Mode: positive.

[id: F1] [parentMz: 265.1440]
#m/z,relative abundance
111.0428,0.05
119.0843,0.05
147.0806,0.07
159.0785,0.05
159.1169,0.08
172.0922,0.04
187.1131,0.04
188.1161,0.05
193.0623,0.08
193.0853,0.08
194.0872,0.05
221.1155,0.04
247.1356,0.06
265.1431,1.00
The ion is C15H21O4+. Retention time: 137 s.

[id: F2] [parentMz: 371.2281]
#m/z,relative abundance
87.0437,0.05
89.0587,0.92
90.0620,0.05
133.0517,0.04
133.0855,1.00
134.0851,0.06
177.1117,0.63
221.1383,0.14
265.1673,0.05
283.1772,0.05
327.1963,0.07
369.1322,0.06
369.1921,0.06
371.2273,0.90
[M+H]+ of C16H34O9, probably Octaethylene glycol, OCCOCCOCCOCCOCCOCCOCCOCCO. Class: Organooxygen compounds. Retention time: 130 s.
Assigned peaks: m/z 371.2273 precursor; m/z 221.1383 C10H21O5+ from *CCOCCOCCOCCOCCO; m/z 177.1117 C8H17O4+ from *CCOCCOCCOCCO; m/z 133.0855 C6H13O3+ from *CCOCCOCCO; m/z 89.0587 C4H9O2+ from *CCOCCO; m/z 87.0437 C4H7O2+
Possible structures for C16H34O9 [M+H]+ (probability): Octaethylene glycol, OCCOCCOCCOCCOCCOCCOCCOCCO: 84%; other: 16%

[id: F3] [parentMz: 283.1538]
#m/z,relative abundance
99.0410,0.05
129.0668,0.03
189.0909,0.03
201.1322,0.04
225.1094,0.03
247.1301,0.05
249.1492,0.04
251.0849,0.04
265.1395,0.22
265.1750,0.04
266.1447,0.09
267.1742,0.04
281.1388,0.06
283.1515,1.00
Not annotated. Retention time: 137 s.

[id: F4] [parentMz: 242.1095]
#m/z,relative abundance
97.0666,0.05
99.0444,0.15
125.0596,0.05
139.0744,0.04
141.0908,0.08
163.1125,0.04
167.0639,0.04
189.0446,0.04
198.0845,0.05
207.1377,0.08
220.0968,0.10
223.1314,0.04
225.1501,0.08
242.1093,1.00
Fragments with one fitting formula: 99.0444 C5H7O2+. Retention time: 134 s.

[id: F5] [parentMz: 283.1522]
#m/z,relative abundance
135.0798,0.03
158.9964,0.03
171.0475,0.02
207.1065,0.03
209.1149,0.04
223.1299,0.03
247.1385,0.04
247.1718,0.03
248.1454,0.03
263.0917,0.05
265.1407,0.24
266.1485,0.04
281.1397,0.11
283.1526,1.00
Ion formula probably C13H24NaO5+. This scan alone may not settle the call. Retention time: 129 s.
Assigned peaks: m/z 283.1526 precursor; m/z 265.1407 C13H22NaO4+ (loss of H2O); m/z 223.1299 C11H20NaO3+ (loss of C2H4O2); m/z 209.1149 C10H18NaO3+ (loss of C3H6O2); m/z 135.0798 C9H11O+

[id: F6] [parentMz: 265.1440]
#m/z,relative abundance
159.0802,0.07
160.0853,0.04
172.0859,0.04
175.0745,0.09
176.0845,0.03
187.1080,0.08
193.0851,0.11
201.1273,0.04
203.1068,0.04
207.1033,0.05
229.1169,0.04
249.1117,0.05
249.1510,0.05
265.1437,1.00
C15H21O4+; most likely C15H20O4 as [M+H]+. No structure assigned. Retention time: 138 s.

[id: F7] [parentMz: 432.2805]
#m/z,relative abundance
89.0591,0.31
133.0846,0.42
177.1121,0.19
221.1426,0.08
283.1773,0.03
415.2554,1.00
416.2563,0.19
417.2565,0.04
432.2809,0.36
The ion is C18H42NO10+. This ion alone may not settle the call. Retention time: 139 s.

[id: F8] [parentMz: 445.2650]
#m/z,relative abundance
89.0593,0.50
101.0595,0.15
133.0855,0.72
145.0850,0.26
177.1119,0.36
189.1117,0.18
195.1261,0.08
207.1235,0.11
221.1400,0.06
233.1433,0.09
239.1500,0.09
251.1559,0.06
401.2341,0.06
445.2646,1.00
C19H41O11+; most likely C19H40O11 as [M+H]+. No structure assigned. Retention time: 133 s.
Assigned peaks: m/z 445.2646 precursor; m/z 189.1117 C9H17O4+; m/z 177.1119 C8H17O4+; m/z 145.0850 C7H13O3+; m/z 133.0855 C6H13O3+; m/z 101.0595 C5H9O2+; m/z 89.0593 C4H9O2+
Possible structures for C19H40O11 [M+H]+ (probability): OCCOCCOCCOCCOCC(O)COCCOCCOCCOCCO (in silico): 6%; OCCOCCOCCOCCOCCOCC(O)COCCOCCOCCO (in silico): 5%; other: 89%

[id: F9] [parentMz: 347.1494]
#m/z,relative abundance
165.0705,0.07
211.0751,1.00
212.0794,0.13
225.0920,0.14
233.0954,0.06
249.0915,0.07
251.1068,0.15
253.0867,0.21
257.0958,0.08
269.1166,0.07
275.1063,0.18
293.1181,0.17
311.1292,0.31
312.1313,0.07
Tentatively Oc1ccc2cc1-c1cc(ccc1O)CC(O)C(O)CC(O)C(O)C2 or a related isomer (C19H22O6, [M+H]+). Retention time: 132 s.
Assigned peaks: m/z 275.1063 C19H15O2+ (loss of H8O4); m/z 269.1166 C17H17O3+ (loss of C2H6O3); m/z 257.0958 C19H13O+ (loss of H10O5); m/z 251.1068 C17H15O2+ (loss of C2H8O4); m/z 249.0915 C17H13O2+ (loss of C2H10O4); m/z 233.0954 C17H13O+; m/z 211.0751 C14H11O2+; m/z 165.0705 C13H9+
Possible structures for C19H22O6 [M+H]+ (probability): Oc1ccc2cc1-c1cc(ccc1O)CC(O)C(O)CC(O)C(O)C2: 35%; Oc1ccc2cc1-c1cc(ccc1O)CC(O)C(O)C(O)CC(O)C2: 11%; other: 54%

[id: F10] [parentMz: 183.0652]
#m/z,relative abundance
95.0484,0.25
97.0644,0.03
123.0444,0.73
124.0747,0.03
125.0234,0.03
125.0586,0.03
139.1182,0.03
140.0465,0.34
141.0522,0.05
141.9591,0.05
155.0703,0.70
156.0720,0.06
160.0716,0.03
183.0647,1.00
[M+H]+ of C9H10O4; best candidate, uncertain: Syringaldehyde, COc1cc(C=O)cc(OC)c1O. Class: Phenols. Retention time: 140 s.
Assigned peaks: m/z 183.0647 precursor; m/z 155.0703 C8H11O3+ (loss of CO); m/z 140.0465 C7H8O3+•; m/z 125.0586 C7H9O2+ (loss of C2H2O2); m/z 125.0234 C6H5O3+ (loss of C3H6O); m/z 123.0444 C7H7O2+ (loss of C2H4O2); m/z 97.0644 C6H9O+ (loss of C3H2O3); m/z 95.0484 C6H7O+ (loss of C3H4O3)
Possible structures for C9H10O4 [M+H]+ (probability): Syringaldehyde, COc1cc(C=O)cc(OC)c1O: 69%; other: 31%

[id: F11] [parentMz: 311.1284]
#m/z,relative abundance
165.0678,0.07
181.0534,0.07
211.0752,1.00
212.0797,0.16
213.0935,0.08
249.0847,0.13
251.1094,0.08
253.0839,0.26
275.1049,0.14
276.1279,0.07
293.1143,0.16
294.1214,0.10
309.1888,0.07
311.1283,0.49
Ion formula probably C19H19O4+. Retention time: 133 s.
Assigned peaks: m/z 311.1283 precursor; m/z 275.1049 C19H15O2+ (loss of 2 H2O); m/z 211.0752 C14H11O2+

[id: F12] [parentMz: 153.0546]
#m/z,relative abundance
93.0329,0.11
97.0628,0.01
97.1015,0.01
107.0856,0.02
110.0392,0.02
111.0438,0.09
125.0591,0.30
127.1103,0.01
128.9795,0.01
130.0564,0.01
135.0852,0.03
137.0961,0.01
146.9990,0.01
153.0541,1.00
[M+H]+ of C8H8O3; best candidate, uncertain: Vanillin, COc1cc(C=O)ccc1O. This scan alone may not settle the call. Retention time: 126 s.
Assigned peaks: m/z 153.0541 precursor; m/z 125.0591 C7H9O2+ (loss of CO); m/z 111.0438 C6H7O2+ (loss of C2H2O); m/z 93.0329 C6H5O+ (loss of C2H4O2)
Possible structures for C8H8O3 [M+H]+ (probability): Vanillin, COc1cc(C=O)ccc1O: 60%; 3-methylperoxybenzaldehyde, COOc1cccc(C=O)c1: 3%; other: 37%

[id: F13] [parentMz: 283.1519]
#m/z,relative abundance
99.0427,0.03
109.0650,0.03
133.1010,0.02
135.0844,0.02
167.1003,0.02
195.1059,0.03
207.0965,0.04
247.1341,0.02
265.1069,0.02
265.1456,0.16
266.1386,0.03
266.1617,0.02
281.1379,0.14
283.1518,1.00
Ion formula probably C13H24NaO5+. This scan alone may not settle the call. Retention time: 130 s.

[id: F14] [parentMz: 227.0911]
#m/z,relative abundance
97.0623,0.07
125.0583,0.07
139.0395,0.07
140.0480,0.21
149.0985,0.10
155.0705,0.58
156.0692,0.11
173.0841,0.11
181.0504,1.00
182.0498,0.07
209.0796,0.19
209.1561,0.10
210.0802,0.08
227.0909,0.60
C11H15O5+; most likely C11H14O5 as [M+H]+. No structure assigned. Retention time: 126 s.

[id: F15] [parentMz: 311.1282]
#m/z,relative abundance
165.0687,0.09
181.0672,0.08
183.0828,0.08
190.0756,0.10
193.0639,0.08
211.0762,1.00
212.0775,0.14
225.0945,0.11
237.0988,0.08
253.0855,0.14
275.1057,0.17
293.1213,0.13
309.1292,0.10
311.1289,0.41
Ion formula probably C19H19O4+. Retention time: 132 s.

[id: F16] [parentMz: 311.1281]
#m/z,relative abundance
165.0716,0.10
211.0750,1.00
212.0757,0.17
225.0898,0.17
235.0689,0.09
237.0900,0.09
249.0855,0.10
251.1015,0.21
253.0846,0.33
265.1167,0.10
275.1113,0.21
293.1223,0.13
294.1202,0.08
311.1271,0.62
C19H19O4+; most likely C19H18O4 as [M+H]+. No structure assigned. Retention time: 132 s.
Assigned peaks: m/z 311.1271 precursor; m/z 253.0846 C16H13O3+ (loss of C3H6O); m/z 237.0900 C16H13O2+ (loss of C3H6O2); m/z 225.0898 C15H13O2+ (loss of C4H6O2); m/z 211.0750 C14H11O2+

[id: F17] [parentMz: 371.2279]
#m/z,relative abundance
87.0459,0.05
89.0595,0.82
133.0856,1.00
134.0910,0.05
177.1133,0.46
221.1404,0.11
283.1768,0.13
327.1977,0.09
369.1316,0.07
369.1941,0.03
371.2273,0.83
The ion is C16H35O9+. This scan alone may not settle the call. Retention time: 131 s.
Assigned peaks: m/z 371.2273 precursor; m/z 133.0856 C6H13O3+; m/z 89.0595 C4H9O2+

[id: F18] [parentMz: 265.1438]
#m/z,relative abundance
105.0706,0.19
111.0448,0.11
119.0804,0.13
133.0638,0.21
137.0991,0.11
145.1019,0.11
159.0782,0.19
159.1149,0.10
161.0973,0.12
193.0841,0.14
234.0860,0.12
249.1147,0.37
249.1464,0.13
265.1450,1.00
Not annotated. Retention time: 135 s.

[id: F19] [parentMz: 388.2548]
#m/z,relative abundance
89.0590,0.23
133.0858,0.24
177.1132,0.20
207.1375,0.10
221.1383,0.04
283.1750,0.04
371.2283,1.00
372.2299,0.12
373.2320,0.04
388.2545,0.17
[M+NH4]+ of C16H34O9, probably Octaethylene glycol, OCCOCCOCCOCCOCCOCCOCCOCCO. Class: Organooxygen compounds. Retention time: 130 s.
Assigned peaks: m/z 388.2545 precursor; m/z 371.2283 C16H35O9+ (loss of NH3); m/z 207.1375 C13H19O2+; m/z 133.0858 C6H13O3+ from *CCOCCOCCO; m/z 89.0590 C4H9O2+ from *CCOCCO
Possible structures for C16H34O9 [M+NH4]+ (probability): Octaethylene glycol, OCCOCCOCCOCCOCCOCCOCCOCCO: 88%; other: 12%

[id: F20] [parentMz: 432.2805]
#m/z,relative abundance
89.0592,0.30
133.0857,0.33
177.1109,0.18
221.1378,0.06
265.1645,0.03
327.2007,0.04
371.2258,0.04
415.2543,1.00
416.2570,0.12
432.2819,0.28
[M+NH4]+ of C18H38O10, probably Nonaethylene glycol, OCCOCCOCCOCCOCCOCCOCCOCCOCCO. Class: Organooxygen compounds. Retention time: 141 s.
Assigned peaks: m/z 432.2819 precursor; m/z 415.2543 C18H39O10+ (loss of NH3); m/z 327.2007 C14H31O8+ from *OCCOCCOCCOCCOCCOCCOCCO; m/z 221.1378 C10H21O5+ from *CCOCCOCCOCCOCCO; m/z 177.1109 C8H17O4+ from *CCOCCOCCOCCO; m/z 133.0857 C6H13O3+ from *CCOCCOCCO; m/z 89.0592 C4H9O2+ from *CCOCCO
Possible structures for C18H38O10 [M+NH4]+ (probability): Nonaethylene glycol, OCCOCCOCCOCCOCCOCCOCCOCCOCCO: 87%; other: 13%

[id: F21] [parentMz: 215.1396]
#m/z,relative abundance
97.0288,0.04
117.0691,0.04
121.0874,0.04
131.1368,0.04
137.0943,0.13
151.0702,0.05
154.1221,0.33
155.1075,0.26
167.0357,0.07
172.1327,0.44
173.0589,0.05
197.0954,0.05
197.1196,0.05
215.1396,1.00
[M+H]+ of C10H18N2O3; best candidate, uncertain: Dethiobiotin, CC1NC(=O)NC1CCCCCC(=O)O. This scan alone may not settle the call. Retention time: 138 s.
Assigned peaks: m/z 215.1396 precursor; m/z 172.1327 C9H18NO2+ (loss of HNCO); m/z 154.1221 C9H16NO+ (loss of CH3NO2); m/z 117.0691 C9H9+ (loss of CH10N2O3); m/z 97.0288 C5H5O2+
Possible structures for C10H18N2O3 [M+H]+ (probability): Dethiobiotin, CC1NC(=O)NC1CCCCCC(=O)O: 66%; other: 34%

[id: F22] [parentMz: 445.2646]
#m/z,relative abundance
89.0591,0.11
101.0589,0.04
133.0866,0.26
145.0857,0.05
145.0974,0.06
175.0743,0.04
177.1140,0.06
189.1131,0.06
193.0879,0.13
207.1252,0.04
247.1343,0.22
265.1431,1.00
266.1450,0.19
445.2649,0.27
The ion is C19H41O11+. This scan alone may not settle the call. Some main peaks are unassigned, so the spectrum may be mixed. Retention time: 135 s.

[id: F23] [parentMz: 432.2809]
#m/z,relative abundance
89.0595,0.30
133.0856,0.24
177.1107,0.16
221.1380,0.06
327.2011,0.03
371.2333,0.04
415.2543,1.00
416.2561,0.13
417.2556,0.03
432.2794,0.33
[M+NH4]+ of C18H38O10, probably Nonaethylene glycol, OCCOCCOCCOCCOCCOCCOCCOCCOCCO. Retention time: 140 s.
Assigned peaks: m/z 432.2794 precursor; m/z 415.2543 C18H39O10+ (loss of NH3); m/z 221.1380 C10H21O5+ from *CCOCCOCCOCCOCCO; m/z 133.0856 C6H13O3+ from *CCOCCOCCO; m/z 89.0595 C4H9O2+ from *CCOCCO
Possible structures for C18H38O10 [M+NH4]+ (probability): Nonaethylene glycol, OCCOCCOCCOCCOCCOCCOCCOCCOCCO: 87%; other: 13%

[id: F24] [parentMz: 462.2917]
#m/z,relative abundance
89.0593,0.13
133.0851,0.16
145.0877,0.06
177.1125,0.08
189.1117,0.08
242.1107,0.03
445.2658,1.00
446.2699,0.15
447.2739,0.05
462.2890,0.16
Ranked ion formulas (unconfirmed): C23H41N3NaO5+ 0.09. Neutral losses: NH3 to 445.2658. Fragments with one fitting formula: 89.0593 C4H9O2+. Retention time: 134 s.

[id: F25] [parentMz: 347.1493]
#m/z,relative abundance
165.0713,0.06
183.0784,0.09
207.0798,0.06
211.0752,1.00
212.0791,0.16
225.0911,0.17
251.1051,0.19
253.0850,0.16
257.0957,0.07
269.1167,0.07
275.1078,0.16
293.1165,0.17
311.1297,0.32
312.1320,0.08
Ion formula probably C19H23O6+. This scan alone may not settle the call. Retention time: 131 s.
Assigned peaks: m/z 293.1165 C19H17O3+ (loss of 3 H2O); m/z 269.1167 C17H17O3+ (loss of C2H6O3); m/z 257.0957 C19H13O+ (loss of H10O5); m/z 253.0850 C16H13O3+ (loss of C3H10O3); m/z 251.1051 C17H15O2+ (loss of C2H8O4); m/z 225.0911 C15H13O2+; m/z 211.0752 C14H11O2+

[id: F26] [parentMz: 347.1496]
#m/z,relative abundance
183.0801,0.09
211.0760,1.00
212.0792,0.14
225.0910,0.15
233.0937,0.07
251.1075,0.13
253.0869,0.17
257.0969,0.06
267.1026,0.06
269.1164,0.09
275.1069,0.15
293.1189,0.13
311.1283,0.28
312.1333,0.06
Ion formula probably C19H23O6+. This scan alone may not settle the call. Retention time: 132 s.

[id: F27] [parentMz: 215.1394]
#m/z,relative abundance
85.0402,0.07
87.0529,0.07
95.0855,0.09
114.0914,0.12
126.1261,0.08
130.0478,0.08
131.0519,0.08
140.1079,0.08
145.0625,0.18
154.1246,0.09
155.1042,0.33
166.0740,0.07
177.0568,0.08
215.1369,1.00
Neutral losses: C2H5NO2 to 140.1079. Fragments with one fitting formula: 114.0914 C6H12NO+, 95.0855 C7H11+. Retention time: 136 s.

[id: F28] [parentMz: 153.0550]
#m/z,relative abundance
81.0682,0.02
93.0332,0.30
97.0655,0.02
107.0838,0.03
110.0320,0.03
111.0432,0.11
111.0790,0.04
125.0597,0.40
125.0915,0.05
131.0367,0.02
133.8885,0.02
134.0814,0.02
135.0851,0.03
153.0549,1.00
C8H9O3+; most likely C8H8O3 as [M+H]+. No structure assigned. This scan alone may not settle the call. Retention time: 125 s.
Assigned peaks: m/z 153.0549 precursor; m/z 125.0597 C7H9O2+ (loss of CO); m/z 111.0432 C6H7O2+ (loss of C2H2O); m/z 97.0655 C6H9O+ (loss of C2O2); m/z 93.0332 C6H5O+ (loss of C2H4O2)
Possible structures for C8H8O3 [M+H]+ (probability): Vanillin, COc1cc(C=O)ccc1O: 9%; 4-methoxy-3-methyl-5-methylidenecyclopent-3-ene-1,2-dione, C=C1C(=O)C(=O)C(C)=C1OC: 6%; 5-ethylcyclohex-5-ene-1,2,4-trione, CCC1=CC(=O)C(=O)CC1=O: 4%; other: 81%

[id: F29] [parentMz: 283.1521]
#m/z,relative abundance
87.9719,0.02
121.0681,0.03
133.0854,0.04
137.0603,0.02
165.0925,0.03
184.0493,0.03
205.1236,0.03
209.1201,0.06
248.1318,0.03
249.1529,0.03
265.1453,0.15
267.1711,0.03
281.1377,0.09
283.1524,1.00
Ion formula probably C13H24NaO5+. This scan alone may not settle the call. Retention time: 127 s.
